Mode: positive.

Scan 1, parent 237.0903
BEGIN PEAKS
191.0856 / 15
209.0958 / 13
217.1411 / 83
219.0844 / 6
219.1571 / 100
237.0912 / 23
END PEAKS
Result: Precursor loses CO to 209.0958, CH2O2 to 191.0856. Formula: undetermined. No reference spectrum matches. Retention time: 1157 s.

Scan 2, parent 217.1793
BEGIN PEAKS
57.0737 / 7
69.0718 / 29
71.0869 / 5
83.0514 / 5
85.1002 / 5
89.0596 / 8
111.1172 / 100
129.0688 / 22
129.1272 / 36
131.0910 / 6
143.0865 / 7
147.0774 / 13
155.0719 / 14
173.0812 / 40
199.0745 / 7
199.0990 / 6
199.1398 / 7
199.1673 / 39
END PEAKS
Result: Ion C12H25O3+, likely [M+H]+ of C12H24O3; structure open. Retention time: 1157 s.

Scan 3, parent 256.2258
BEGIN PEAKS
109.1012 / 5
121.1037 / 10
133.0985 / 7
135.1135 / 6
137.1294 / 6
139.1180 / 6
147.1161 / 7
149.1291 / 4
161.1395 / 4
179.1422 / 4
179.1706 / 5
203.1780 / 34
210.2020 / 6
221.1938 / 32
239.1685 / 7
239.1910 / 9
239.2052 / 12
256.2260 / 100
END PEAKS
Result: Composition C15H30NO2+; not identified further. This scan alone may not settle the call. Retention time: 1157 s.

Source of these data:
MS platform: TripleTOF 5600
Preparation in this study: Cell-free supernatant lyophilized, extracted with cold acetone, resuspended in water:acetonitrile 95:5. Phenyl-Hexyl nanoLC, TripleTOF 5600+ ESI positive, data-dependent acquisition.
Run details: run type: pooled QC; method: TripleTOF 5600+ positive, Phenyl-Hexyl nanoLC
Study: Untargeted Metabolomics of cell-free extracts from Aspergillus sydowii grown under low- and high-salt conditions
